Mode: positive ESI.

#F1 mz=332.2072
m/z 91.0545: 538 "C7H7+" | m/z 109.0650: 516 "C7H9O+" | m/z 111.0443: 999 "C6H7O2+" | m/z 113.0599: 564 "C6H9O2+" | m/z 119.0855: 500 "C9H11+" | m/z 129.0547: 675 "C6H9O3+" | m/z 132.1022: 690 | m/z 133.1015: 599 "C10H13+ loss of C6H17NO6" | m/z 147.0655: 492 "C6H11O4+ loss of C10H19NO2" | m/z 147.0806: 522 "C10H11O+ loss of C6H19NO5" | m/z 169.0861: 533 "C9H13O3+ loss of C7H17NO3" | m/z 181.0866: 700 "C10H13O3+ loss of C6H17NO3" | m/z 189.0913: 617 | m/z 205.1222: 599 "C13H17O2+ loss of C3H13NO4" | m/z 209.0797: 490 | m/z 221.1173: 596 "C13H17O3+ loss of C3H13NO3" | m/z 269.1561: 583 | m/z 315.1592: 857
Result: Tentative composition C16H30NO6+. This scan alone may not settle the call. Eluted at 515 s.

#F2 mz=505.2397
m/z 79.0545: 225 "C6H7+" | m/z 81.0702: 131 "C6H9+" | m/z 91.0544: 164 "C7H7+" | m/z 93.0701: 250 "C7H9+" | m/z 95.0857: 134 "C7H11+" | m/z 105.0701: 138 "C8H9+" | m/z 107.0857: 112 "C8H11+" | m/z 119.0857: 127 "C9H11+" | m/z 121.1014: 131 "C9H13+" | m/z 131.0857: 97 "C10H11+" | m/z 133.1014: 106 "C10H13+" | m/z 139.0157: 828 | m/z 177.0313: 95 | m/z 195.0421: 97 "C11H8NaO2+" | m/z 213.0526: 135 "C11H10NaO3+" | m/z 305.2115: 999 "C19H29O3+" | m/z 425.2094: 227 | m/z 505.2401: 97 "C25H38NaO9+ (precursor)"
Result: Tentative composition C25H38NaO9+. Another ion of the same compound would help confirm this. Eluted at 516 s.

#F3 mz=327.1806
m/z 127.0755: 25 | m/z 133.1014: 25 | m/z 135.0806: 20 | m/z 151.1119: 44 "C10H15O+ loss of C7H12O5" | m/z 179.1069: 34 | m/z 197.1537: 44 "C12H21O2+ loss of C5H6O4" | m/z 207.1019: 999 "C12H15O3+ loss of C5H12O3" | m/z 235.0968: 334 | m/z 251.1647: 30 | m/z 253.1073: 263 "C13H17O5+ loss of C4H10O"
Result: C17H27O6+; most likely C17H26O6 as [M+H]+. No structure assigned. Eluted at 523 s.

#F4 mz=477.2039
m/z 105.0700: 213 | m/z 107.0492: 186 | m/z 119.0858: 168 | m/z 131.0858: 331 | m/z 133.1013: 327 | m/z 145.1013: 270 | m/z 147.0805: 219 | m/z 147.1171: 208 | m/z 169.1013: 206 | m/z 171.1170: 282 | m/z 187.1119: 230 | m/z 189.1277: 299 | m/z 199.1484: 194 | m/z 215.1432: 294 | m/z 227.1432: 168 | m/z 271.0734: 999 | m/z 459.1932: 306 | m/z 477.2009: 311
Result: Losses from the precursor: H2O to 459.1932. Tentative formulas, best first: C25H34O7P+ (100% of fragment height). Top candidate: [M+H]+ of C25H33O7P. If C25H34O7P+: assigned ions: 459.1932 C25H32O6P+, 271.0734 C12H16O5P+, 227.1432 C16H19O+, 215.1432 C15H19O+, 199.1484 C15H19+, 189.1277 C13H17O+, 187.1119 C13H15O+, 171.1170 C13H15+, 169.1013 C13H13+, 147.1171 C11H15+, 147.0805 C10H11O+, 145.1013 C11H13+, 133.1013 C10H13+, 131.0858 C10H11+, 119.0858 C9H11+, 107.0492 C7H7O+, 105.0700 C8H9+. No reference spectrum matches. Eluted at 526 s.

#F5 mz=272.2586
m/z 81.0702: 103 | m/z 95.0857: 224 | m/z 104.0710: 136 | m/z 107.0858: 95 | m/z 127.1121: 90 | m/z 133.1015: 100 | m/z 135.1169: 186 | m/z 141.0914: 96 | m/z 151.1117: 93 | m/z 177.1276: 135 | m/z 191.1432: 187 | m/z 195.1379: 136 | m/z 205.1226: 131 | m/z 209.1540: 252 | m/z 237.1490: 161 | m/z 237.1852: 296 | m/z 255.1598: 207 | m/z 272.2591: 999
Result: Tentative composition C16H34NO2+. Eluted at 527 s.

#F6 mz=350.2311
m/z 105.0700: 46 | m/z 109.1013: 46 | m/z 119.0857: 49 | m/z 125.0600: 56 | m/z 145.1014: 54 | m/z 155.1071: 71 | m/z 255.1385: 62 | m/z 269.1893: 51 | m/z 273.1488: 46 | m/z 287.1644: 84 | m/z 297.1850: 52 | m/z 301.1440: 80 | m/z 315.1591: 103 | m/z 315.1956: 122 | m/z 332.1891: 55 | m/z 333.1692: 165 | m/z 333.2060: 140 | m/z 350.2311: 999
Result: Tentative composition C18H33NNaO4+. Another ion of the same compound would help confirm this. Eluted at 529 s.

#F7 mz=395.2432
m/z 81.0701: 70 "C6H9+" | m/z 93.0701: 128 "C7H9+" | m/z 95.0856: 141 "C7H11+" | m/z 105.0699: 75 "C8H9+" | m/z 107.0857: 585 "C8H11+" | m/z 109.1014: 219 "C8H13+" | m/z 119.0855: 92 "C9H11+" | m/z 121.1012: 80 "C9H13+" | m/z 123.0805: 89 "C8H11O+" | m/z 135.1170: 487 "C10H15+" | m/z 137.0963: 145 "C9H13O+" | m/z 145.1014: 101 "C11H13+" | m/z 149.0963: 58 "C10H13O+" | m/z 153.1276: 294 "C10H17O+" | m/z 155.1068: 87 "C9H15O2+" | m/z 163.1120: 603 "C11H15O+" | m/z 181.1225: 796 "C11H17O2+" | m/z 199.1330: 999 "C11H19O3+ loss of C11H16O3"
Result: C22H35O6+; most likely C22H34O6 as [M+H]+. No structure assigned. Eluted at 530 s.

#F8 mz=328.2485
m/z 81.0700: 64 "C6H9+" | m/z 83.0858: 78 "C6H11+" | m/z 95.0857: 79 "C7H11+" | m/z 97.0649: 139 "C6H9O+" | m/z 140.1071: 266 "C8H14NO+ loss of C10H20O3" | m/z 149.0968: 59 "C10H13O+ loss of C8H21NO3" | m/z 155.1069: 126 "C9H15O2+ loss of C9H19NO2" | m/z 158.1178: 999 "C8H16NO2+ loss of C10H18O2" | m/z 176.1284: 429 "C8H18NO3+ loss of C10H16O" | m/z 191.1069: 148 | m/z 209.1166: 71 | m/z 237.1126: 222 | m/z 265.1801: 459 "C16H25O3+ loss of C2H9NO" | m/z 279.1228: 59 | m/z 293.1750: 73 | m/z 310.2377: 123 "C18H32NO3+ loss of H2O" | m/z 311.1849: 61 | m/z 328.2489: 347 "C18H34NO4+ (precursor)"
Result: Likely CC(C)CC1NC(=O)CCCCCCCC(C)OC(=O)CC1O or a close isomer (C18H33NO4, [M+H]+). Eluted at 531 s.

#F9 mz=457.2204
m/z 81.0702: 73 "C6H9+" | m/z 93.0699: 67 "C7H9+" | m/z 95.0858: 70 "C7H11+" | m/z 107.0859: 91 "C8H11+" | m/z 121.1013: 90 "C9H13+" | m/z 131.0859: 88 "C10H11+" | m/z 145.1013: 78 "C11H13+" | m/z 149.0964: 142 "C10H13O+" | m/z 167.1069: 95 "C10H15O2+" | m/z 191.1068: 69 "C12H15O2+" | m/z 203.1044: 184 "C11H16NaO2+" | m/z 223.1325: 107 "C13H19O3+" | m/z 224.1365: 134 | m/z 233.1151: 309 "C12H18NaO3+" | m/z 241.1431: 79 "C13H21O4+" | m/z 242.1468: 82 | m/z 247.0942: 419 "C12H16NaO4+" | m/z 457.2215: 999 "C24H34NaO7+ (precursor)"
Result: C24H34NaO7+; most likely C24H34O7 as [M+Na]+. No structure assigned. Eluted at 535 s.

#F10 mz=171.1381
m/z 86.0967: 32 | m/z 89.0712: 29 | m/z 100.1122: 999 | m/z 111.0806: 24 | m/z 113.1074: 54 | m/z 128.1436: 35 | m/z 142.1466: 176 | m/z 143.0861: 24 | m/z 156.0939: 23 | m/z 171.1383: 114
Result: C10H19O2+; most likely C10H18O2 as [M+H]+. No structure assigned. Some main peaks are unassigned, so the spectrum may be mixed. Eluted at 535 s.

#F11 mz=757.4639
m/z 93.0700: 17 "C7H9+" | m/z 95.0857: 11 | m/z 98.0965: 15 "C6H12N+" | m/z 99.0442: 11 | m/z 105.0698: 11 | m/z 107.0856: 14 "C8H11+" | m/z 112.1122: 22 "C7H14N+" | m/z 121.0650: 11 | m/z 131.0858: 19 "C10H11+" | m/z 209.1183: 13 "C12H17O3+" | m/z 248.2026: 32 | m/z 643.4087: 13 | m/z 661.4191: 51 "C37H59NO9+•" | m/z 679.4318: 129 "C40H59N2O7+ loss of C2H6O3" | m/z 697.4437: 285 "C40H61N2O8+ loss of C2H4O2" | m/z 721.4411: 11 | m/z 739.4533: 99 "C42H63N2O9+ loss of H2O" | m/z 757.4643: 999 "C42H65N2O10+ (precursor)"
Result: C42H65N2O10+; most likely C42H64N2O10 as [M+H]+. No structure assigned. Eluted at 535 s.
Candidates for C42H64N2O10 [M+H]+, with the chance of each: CNCCNCC1(O)C2OC(=O)C=C2C2C(CC3(O)C2(C)CCC2C3(O)CC3CC(C(C)C4CCCC4)CCC4C(O)CCC2(C=O)C34OC(C)=O)C1O (in silico), p=0.05 | CNCCNCC1(O)C2OC(=O)C=C2C2C(CC3(OC(C)=O)C2(C)CCC2C3(O)CC3CC(C(C)C4CCCC4)CCC4C(O)CCC2(C=O)C34O)C1O (in silico), p=0.03 | CNCCNCC1(O)C2OC(=O)C=C2C2C(CC3(O)C2(C)CCC2C3(O)CC3CC(C(C)C4CCCC4)CCC4C(OC(C)=O)CCC2(C=O)C34O)C1O (in silico), p=0.03 | none of these, p=0.89

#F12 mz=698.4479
m/z 93.0702: 25 "C7H9+" | m/z 95.0858: 21 "C7H11+" | m/z 105.0703: 22 "C8H9+" | m/z 107.0859: 29 "C8H11+" | m/z 110.0966: 21 "C7H12N+" | m/z 119.0857: 28 "C9H11+" | m/z 133.1010: 34 "C10H13+" | m/z 147.1172: 28 "C11H15+" | m/z 156.1023: 48 "C8H14NO2+" | m/z 210.1857: 23 "C13H24NO+" | m/z 238.1806: 59 "C14H24NO2+" | m/z 294.2072: 22 "C17H28NO3+" | m/z 426.3383: 28 "C28H44NO2+" | m/z 444.3503: 34 | m/z 500.3746: 44 "C31H50NO4+ loss of C6H14O7" | m/z 518.3837: 103 "C31H52NO5+ loss of C6H12O6" | m/z 536.3954: 145 "C31H54NO6+ loss of C6H10O5" | m/z 698.4482: 999 "C37H64NO11+ (precursor)"
Result: Tentative composition C37H64NO11+. Eluted at 537 s.

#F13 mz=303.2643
m/z 81.0701: 26 | m/z 95.0857: 29 | m/z 107.0857: 27 | m/z 121.1013: 39 | m/z 163.1482: 69 "C12H19+ loss of C4H16N2O3" | m/z 173.1327: 36 | m/z 180.1748: 91 | m/z 181.1588: 42 | m/z 208.1698: 55 "C13H22NO+ loss of C3H13NO2" | m/z 226.1804: 999 "C13H24NO2+ loss of C3H11NO" | m/z 243.1377: 23 | m/z 258.2066: 200 "C14H28NO3+ loss of C2H7N" | m/z 259.1907: 107 | m/z 271.1329: 57
Result: Tentative composition C16H35N2O3+. Eluted at 538 s.

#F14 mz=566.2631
m/z 81.0701: 228 "C6H9+" | m/z 91.0543: 337 "C7H7+" | m/z 93.0700: 237 "C7H9+" | m/z 105.0700: 305 "C8H9+" | m/z 107.0857: 220 "C8H11+" | m/z 119.0857: 396 "C9H11+" | m/z 121.1013: 403 "C9H13+" | m/z 131.0857: 410 "C10H11+" | m/z 133.1013: 871 "C10H13+" | m/z 135.1169: 279 "C10H15+" | m/z 145.1013: 347 "C11H13+" | m/z 147.1170: 704 "C11H15+" | m/z 157.1013: 220 "C12H13+" | m/z 171.1169: 392 "C13H15+" | m/z 203.1798: 176 "C15H23+" | m/z 213.1640: 999 "C16H21+" | m/z 231.1747: 820 "C16H23O+" | m/z 323.2220: 216 "C19H31O4+"
Result: A weak lead: SQMG 16:4, C25H40O11S, [M+NH4]+. Eluted at 538 s.

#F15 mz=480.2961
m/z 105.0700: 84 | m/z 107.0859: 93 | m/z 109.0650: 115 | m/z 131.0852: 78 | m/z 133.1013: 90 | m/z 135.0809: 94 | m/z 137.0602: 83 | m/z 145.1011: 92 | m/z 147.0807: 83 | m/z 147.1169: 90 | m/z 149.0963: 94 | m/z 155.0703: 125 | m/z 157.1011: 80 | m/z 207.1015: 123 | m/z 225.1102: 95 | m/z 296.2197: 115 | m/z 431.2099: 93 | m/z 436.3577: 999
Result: Tentative composition C26H42NO7+. Some main peaks are unassigned, so the spectrum may be mixed. Eluted at 541 s.

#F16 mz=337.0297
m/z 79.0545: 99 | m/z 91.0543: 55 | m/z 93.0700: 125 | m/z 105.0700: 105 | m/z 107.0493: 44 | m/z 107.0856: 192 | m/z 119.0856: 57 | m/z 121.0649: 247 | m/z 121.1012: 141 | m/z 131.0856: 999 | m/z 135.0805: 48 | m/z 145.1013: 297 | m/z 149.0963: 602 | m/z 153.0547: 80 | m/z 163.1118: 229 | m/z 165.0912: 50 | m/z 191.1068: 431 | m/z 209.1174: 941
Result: Small ions: 131.0856 C10H11+, 121.1012 C9H13+, 121.0649 C8H9O+, 119.0856 C9H11+, 107.0856 C8H11+, 105.0700 C8H9+, 93.0700 C7H9+, 91.0543 C7H7+, 79.0545 C6H7+. Formula: undetermined. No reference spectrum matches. Eluted at 544 s.

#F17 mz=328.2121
m/z 139.0390: 639 "C7H7O3+ loss of C10H23NO2" | m/z 149.0962: 97 "C10H13O+ loss of C7H17NO4" | m/z 153.0548: 31 | m/z 155.1068: 25 | m/z 163.1118: 29 | m/z 181.0496: 999 | m/z 181.1220: 26 | m/z 191.1067: 45 | m/z 199.0602: 882 "C9H11O5+ loss of C8H19N" | m/z 209.1173: 281 "C12H17O3+ loss of C5H13NO2" | m/z 237.1121: 28 | m/z 265.1800: 28 | m/z 293.1749: 55 "C17H25O4+ loss of H2O + NH3" | m/z 328.2131: 50 "C17H30NO5+ (precursor)"
Result: C17H30NO5+; most likely C17H26O5 as [M+NH4]+. No structure assigned. Eluted at 546 s.

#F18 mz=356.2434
m/z 153.0547: 41 "C8H9O3+" | m/z 181.0496: 36 | m/z 191.1068: 23 | m/z 209.1173: 777 "C12H17O3+ loss of C7H17NO2" | m/z 237.1123: 999 | m/z 255.1229: 313 "C13H19O5+ loss of C6H15N" | m/z 293.1749: 220 "C17H25O4+ loss of C2H9NO" | m/z 311.1855: 467 "C17H27O5+ loss of C2H7N"
Result: C19H34NO5+; most likely C19H30O5 as [M+NH4]+. No structure assigned. Eluted at 549 s.

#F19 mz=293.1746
m/z 111.0441: 75 "C6H7O2+ loss of C11H18O2" | m/z 125.0598: 31 | m/z 135.0441: 24 | m/z 139.0753: 21 | m/z 149.0963: 24 | m/z 153.0548: 150 "C8H9O3+ loss of C9H16O" | m/z 163.0392: 43 "C9H7O3+ loss of C8H18O" | m/z 163.1119: 36 | m/z 181.0497: 297 "C9H9O4+ loss of C8H16" | m/z 181.1224: 43 "C11H17O2+ loss of C6H8O2" | m/z 191.1068: 201 "C12H15O2+ loss of C5H10O2" | m/z 195.1016: 53 "C11H15O3+ loss of C6H10O" | m/z 209.1174: 737 "C12H17O3+ loss of C5H8O" | m/z 219.1018: 111 "C13H15O3+ loss of C4H10O" | m/z 237.1124: 999 "C13H17O4+ loss of C4H8" | m/z 265.1799: 48 "C16H25O3+ loss of CO" | m/z 293.1752: 42 "C17H25O4+ (precursor)"
Result: C17H25O4+; most likely C17H24O4 as [M+H]+. No structure assigned. Eluted at 549 s.

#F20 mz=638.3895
m/z 209.1172: 444 "C12H17O3+" | m/z 237.1122: 842 "C13H17O4+" | m/z 255.1228: 296 "C13H19O5+" | m/z 293.1748: 219 "C17H25O4+" | m/z 311.1854: 999 "C17H27O5+"
Result: Tentative composition C34H56NO10+. Another ion of the same compound would help confirm this. Eluted at 550 s.

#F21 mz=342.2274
m/z 119.0856: 57 "C9H11+" | m/z 137.0963: 61 "C9H13O+" | m/z 151.1121: 92 "C10H15O+ loss of C8H17NO4" | m/z 173.0962: 60 "C12H13O+ loss of C6H19NO4" | m/z 205.1223: 71 | m/z 206.0813: 78 | m/z 209.1174: 782 "C12H17O3+ loss of C6H15NO2" | m/z 211.1489: 139 "C16H19+ loss of C2H13NO5" | m/z 229.1588: 106 "C16H21O+ loss of C2H11NO4" | m/z 237.1123: 999 | m/z 255.1229: 333 "C13H19O5+ loss of C5H13N" | m/z 257.1534: 82 "C17H21O2+ loss of CH11NO3" | m/z 275.1643: 72 "C17H23O3+ loss of CH9NO2" | m/z 293.1388: 95 | m/z 293.1748: 293 "C17H25O4+ loss of CH7NO" | m/z 307.1904: 62 "C18H27O4+ loss of H2O + NH3" | m/z 311.1855: 503 "C17H27O5+ loss of CH5N" | m/z 325.1648: 128
Result: C18H32NO5+; most likely C18H28O5 as [M+NH4]+. No structure assigned. Eluted at 551 s.

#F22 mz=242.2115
m/z 81.0701: 165 "C6H9+ loss of C8H19NO2" | m/z 83.0858: 91 "C6H11+ loss of C8H17NO2" | m/z 91.0544: 91 "C7H7+ loss of C7H21NO2" | m/z 93.0700: 133 "C7H9+ loss of C7H19NO2" | m/z 95.0856: 219 "C7H11+ loss of C7H17NO2" | m/z 105.0700: 110 "C8H9+ loss of C6H19NO2" | m/z 109.1013: 165 "C8H13+ loss of C6H15NO2" | m/z 119.0857: 95 "C9H11+ loss of C5H17NO2" | m/z 133.1013: 580 "C10H13+ loss of C4H15NO2" | m/z 147.1170: 497 "C11H15+ loss of C3H13NO2" | m/z 151.1120: 635 | m/z 175.1121: 123 | m/z 175.1483: 130 "C13H19+ loss of CH9NO2" | m/z 207.1382: 159 | m/z 210.1854: 272 "C13H24NO+ loss of CH4O" | m/z 225.1490: 203 | m/z 225.1843: 101 "C14H25O2+ loss of NH3" | m/z 242.2118: 999 "C14H28NO2+ (precursor)"
Result: Tentative composition C14H28NO2+. Eluted at 553 s.

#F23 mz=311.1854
m/z 111.0441: 43 "C6H7O2+" | m/z 153.0548: 85 "C8H9O3+ loss of C9H18O2" | m/z 181.0496: 45 "C9H9O4+ loss of C8H18O" | m/z 181.1224: 30 | m/z 191.1068: 46 "C12H15O2+ loss of C5H12O3" | m/z 209.1173: 999 "C12H17O3+ loss of C5H10O2" | m/z 237.1123: 862 "C13H17O4+ loss of C4H10O" | m/z 255.1229: 163 "C13H19O5+ loss of C4H8" | m/z 293.1751: 78 "C17H25O4+ loss of H2O" | m/z 311.1860: 61 "C17H27O5+ (precursor)"
Result: Tentative composition C17H27O5+. Eluted at 554 s.

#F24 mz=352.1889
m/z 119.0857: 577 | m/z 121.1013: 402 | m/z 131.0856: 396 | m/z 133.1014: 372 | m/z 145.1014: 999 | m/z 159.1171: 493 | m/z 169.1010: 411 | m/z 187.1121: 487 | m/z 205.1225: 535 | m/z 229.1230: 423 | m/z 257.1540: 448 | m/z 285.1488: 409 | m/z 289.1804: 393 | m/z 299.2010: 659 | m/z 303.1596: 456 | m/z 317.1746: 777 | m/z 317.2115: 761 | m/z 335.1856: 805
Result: Small ions: 169.1010 C13H13+, 159.1171 C12H15+, 145.1014 C11H13+, 133.1014 C10H13+, 131.0856 C10H11+, 121.1013 C9H13+, 119.0857 C9H11+. Formula: undetermined. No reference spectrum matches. Eluted at 557 s.

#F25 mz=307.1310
m/z 91.0543: 180 "C7H7+" | m/z 105.0699: 141 "C8H9+" | m/z 107.0857: 117 "C8H11+" | m/z 119.0856: 352 "C9H11+ loss of C5H13ClO5" | m/z 133.1013: 454 "C10H13+ loss of C4H11ClO5" | m/z 137.0962: 141 "C9H13O+ loss of C5H11ClO4" | m/z 161.0962: 257 "C11H13O+ loss of C3H11ClO4" | m/z 165.0912: 157 "C10H13O2+ loss of C4H11ClO3" | m/z 179.0706: 223 | m/z 179.1068: 266 "C11H15O2+ loss of C3H9ClO3" | m/z 181.0862: 147 | m/z 187.1120: 154 "C13H15O+ loss of CH9ClO4" | m/z 193.1225: 999 "C12H17O2+ loss of C2H7ClO3" | m/z 207.1017: 322 "C12H15O3+ loss of C2H9ClO2" | m/z 215.1069: 274 | m/z 233.0809: 166 | m/z 239.1280: 271 "C13H19O4+ loss of CH5ClO" | m/z 275.1282: 412
Result: Tentative composition C14H24ClO5+. Another ion of the same compound would help confirm this. Eluted at 558 s.

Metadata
Source given for the study: Ocean Environmental Samples
MS platform: Q Exactive
Run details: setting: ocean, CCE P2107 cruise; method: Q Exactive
Project: 220420 CCEP2107JA EnvMetabOrbi
